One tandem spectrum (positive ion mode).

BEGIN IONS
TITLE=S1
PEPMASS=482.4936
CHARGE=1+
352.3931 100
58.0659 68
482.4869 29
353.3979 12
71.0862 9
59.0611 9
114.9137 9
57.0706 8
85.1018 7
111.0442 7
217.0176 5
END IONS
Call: Best ion formula, uncertain: C31H64NO2+. tR 8.9 min.

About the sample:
Source: Homo sapiens
MS platform: Q-Exactive MS
Study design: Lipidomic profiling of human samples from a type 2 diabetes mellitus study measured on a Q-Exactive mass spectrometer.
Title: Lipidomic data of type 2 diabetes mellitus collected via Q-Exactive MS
Keywords: metabolomics
